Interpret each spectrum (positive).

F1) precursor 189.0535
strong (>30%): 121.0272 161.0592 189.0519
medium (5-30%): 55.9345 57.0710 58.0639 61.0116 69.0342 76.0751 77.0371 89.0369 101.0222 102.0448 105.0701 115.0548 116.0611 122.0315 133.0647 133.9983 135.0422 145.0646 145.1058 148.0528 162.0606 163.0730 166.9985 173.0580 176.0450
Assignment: Losses from the precursor: CO to 161.0592, C2H2O3 to 115.0548. By mass alone: 105.0701 C8H9+. Formula: undetermined. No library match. Observed at 574 s.

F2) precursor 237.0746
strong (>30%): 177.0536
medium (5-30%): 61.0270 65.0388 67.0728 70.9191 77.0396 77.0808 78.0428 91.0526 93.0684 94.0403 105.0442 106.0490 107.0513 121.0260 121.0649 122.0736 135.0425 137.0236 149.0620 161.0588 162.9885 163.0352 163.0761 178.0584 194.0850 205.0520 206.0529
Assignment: C12H13O5+; most likely C12H12O5 as [M+H]+. No structure assigned. This scan alone may not settle the call. Observed at 576 s.
Annotated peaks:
  177.0536 = C10H9O3+ loss of C2H4O2
  161.0588 = C10H9O2+ loss of C2H4O3
  137.0236 = C7H5O3+
  121.0649 = C8H9O+
  65.0388 = C5H5+

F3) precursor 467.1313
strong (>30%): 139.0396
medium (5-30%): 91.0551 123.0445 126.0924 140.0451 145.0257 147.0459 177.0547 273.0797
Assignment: Best ion formula, uncertain: C25H23O9+. This scan alone may not settle the call. Observed at 586 s.
Annotated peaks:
  177.0547 = C10H9O3+
  139.0396 = C7H7O3+
  123.0445 = C7H7O2+

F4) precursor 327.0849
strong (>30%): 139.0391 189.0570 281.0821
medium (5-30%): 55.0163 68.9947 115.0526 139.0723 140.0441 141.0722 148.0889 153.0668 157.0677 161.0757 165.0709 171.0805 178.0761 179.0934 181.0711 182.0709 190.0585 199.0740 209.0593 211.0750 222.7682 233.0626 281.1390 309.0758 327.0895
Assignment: The ion is C18H15O6+. Observed at 609 s.

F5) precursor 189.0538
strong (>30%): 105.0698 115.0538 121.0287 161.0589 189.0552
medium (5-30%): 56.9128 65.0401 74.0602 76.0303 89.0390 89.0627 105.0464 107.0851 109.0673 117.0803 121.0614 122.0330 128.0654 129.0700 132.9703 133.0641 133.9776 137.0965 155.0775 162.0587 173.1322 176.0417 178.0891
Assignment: C11H9O3+; most likely C11H8O3 as [M+H]+. No structure assigned. Observed at 609 s.
Ranked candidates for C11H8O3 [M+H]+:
  Plumbagin, CC1=CC(=O)c2c(O)cccc2C1=O: 0.26
  Isoplumbagin, CC1=CC(=O)c2cccc(O)c2C1=O: 0.09
  6-hydroxy-2-methyl-1,4-naphthoquinone, CC1=CC(=O)c2cc(O)ccc2C1=O: 0.08
  not listed: 0.57
Annotated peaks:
  189.0552 = C11H9O3+ (precursor)
  161.0589 = C10H9O2+ loss of CO
  133.0641 = C9H9O+ loss of C2O2
  121.0287 = C7H5O2+ loss of C4H4O
  115.0538 = C9H7+ loss of C2H2O3
  105.0698 = C8H9+ loss of C3O3
  89.0390 = C7H5+
  76.0303 = C6H4+•

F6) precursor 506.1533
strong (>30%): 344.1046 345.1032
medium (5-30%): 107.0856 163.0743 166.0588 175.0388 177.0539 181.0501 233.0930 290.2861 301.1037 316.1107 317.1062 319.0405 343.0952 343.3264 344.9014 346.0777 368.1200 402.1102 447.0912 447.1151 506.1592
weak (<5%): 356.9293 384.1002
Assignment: By mass alone: 107.0856 C8H11+. Formula: undetermined. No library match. Observed at 633 s.

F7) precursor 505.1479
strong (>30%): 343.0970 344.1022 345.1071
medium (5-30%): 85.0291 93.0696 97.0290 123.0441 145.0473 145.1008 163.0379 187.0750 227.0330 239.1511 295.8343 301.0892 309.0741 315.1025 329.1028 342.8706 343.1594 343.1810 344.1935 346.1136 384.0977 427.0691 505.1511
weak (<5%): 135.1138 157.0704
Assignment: Losses from the precursor: C6H10O5 to 343.0970. By mass alone: 145.1008 C11H13+, 123.0441 C7H7O2+, 93.0696 C7H9+. Formula: undetermined. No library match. Observed at 634 s.

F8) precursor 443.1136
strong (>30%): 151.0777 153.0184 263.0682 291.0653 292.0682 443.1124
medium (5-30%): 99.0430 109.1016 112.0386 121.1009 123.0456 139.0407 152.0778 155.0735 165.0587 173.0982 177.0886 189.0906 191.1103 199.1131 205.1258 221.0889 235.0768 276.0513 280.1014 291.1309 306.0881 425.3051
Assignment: By mass alone: 121.1009 C9H13+, 112.0386 C5H6NO2+. Formula: undetermined. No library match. Observed at 665 s.

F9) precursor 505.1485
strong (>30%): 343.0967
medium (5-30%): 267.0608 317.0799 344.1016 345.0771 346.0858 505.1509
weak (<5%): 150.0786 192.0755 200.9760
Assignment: Reads as metal adduct ion. Observed at 679 s.

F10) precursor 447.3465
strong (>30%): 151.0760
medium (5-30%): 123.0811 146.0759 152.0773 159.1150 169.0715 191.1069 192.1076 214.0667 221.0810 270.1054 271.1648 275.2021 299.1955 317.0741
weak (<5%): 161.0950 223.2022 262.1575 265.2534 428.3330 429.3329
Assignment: The ion is C28H47O4+. This scan alone may not settle the call. Observed at 681 s.

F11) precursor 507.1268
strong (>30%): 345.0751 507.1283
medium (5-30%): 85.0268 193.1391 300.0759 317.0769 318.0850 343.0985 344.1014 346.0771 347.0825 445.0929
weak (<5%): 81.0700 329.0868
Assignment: Losses from the precursor: C6H10O5 to 345.0751. Formula: undetermined. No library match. Observed at 682 s.

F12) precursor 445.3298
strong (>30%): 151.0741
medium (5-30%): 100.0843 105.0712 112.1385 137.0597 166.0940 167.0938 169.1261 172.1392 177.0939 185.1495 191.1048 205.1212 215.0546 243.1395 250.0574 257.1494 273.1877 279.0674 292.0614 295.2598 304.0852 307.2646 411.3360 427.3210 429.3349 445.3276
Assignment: Best ion formula, uncertain: C28H45O4+. Observed at 683 s.
Annotated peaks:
  445.3276 = C28H45O4+ (precursor)
  427.3210 = C28H43O3+ loss of H2O
  205.1212 = C13H17O2+
  151.0741 = C9H11O2+
  137.0597 = C8H9O2+

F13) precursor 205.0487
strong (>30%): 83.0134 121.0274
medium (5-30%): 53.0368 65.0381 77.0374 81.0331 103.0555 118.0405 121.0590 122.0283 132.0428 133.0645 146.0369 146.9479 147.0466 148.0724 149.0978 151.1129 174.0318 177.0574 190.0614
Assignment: C11H9O4+; most likely C11H8O4 as [M+H]+. No structure assigned. Observed at 692 s.
Ranked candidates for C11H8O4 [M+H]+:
  CC(=O)c1c(O)c2ccccc2oc1=O: 0.13
  5-(2-hydroxyphenoxy)furan-2-carbaldehyde, O=Cc1ccc(Oc2ccccc2O)o1: 0.05
  not listed: 0.82
Annotated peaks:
  133.0645 = C9H9O+ loss of C2O3
  121.0274 = C7H5O2+ loss of C4H4O2
  83.0134 = C4H3O2+
  81.0331 = C5H5O+
  77.0374 = C6H5+
  65.0381 = C5H5+

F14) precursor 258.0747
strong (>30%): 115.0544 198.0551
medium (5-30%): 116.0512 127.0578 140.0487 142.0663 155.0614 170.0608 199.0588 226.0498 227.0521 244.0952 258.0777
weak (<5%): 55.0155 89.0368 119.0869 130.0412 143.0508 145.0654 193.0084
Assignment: C14H12NO4+; most likely C14H11NO4 as [M+H]+. No structure assigned. This scan alone may not settle the call. Observed at 713 s.
Annotated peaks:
  258.0777 = C14H12NO4+ (precursor)
  226.0498 = C13H8NO3+ loss of CH4O
  198.0551 = C12H8NO2+ loss of C2H4O2
  145.0654 = C10H9O+
  140.0487 = C10H6N+
  115.0544 = C9H7+

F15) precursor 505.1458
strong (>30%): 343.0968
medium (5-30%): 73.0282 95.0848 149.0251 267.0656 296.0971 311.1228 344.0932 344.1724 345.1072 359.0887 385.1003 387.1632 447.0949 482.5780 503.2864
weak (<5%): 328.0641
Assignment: By mass alone: 95.0848 C7H11+, 73.0282 C3H5O2+. Tentative formulas, best first: C20H29N2O11S+ (score 0.45, explains 86%). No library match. Observed at 717 s.

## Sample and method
Source: Nepenthes x ventrata
Mass spectrometer: Bruker Daltonics maXis series
Method: concentrated injection, positive mode
Material: leaf blade
Extract: polar (methanol buffer)
Treatment: fed Drosophila melanogaster
Time: 72 h
Title: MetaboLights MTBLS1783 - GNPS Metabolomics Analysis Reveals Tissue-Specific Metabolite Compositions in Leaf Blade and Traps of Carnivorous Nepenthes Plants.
Keywords: GNPS Metabolomics MetaboLights
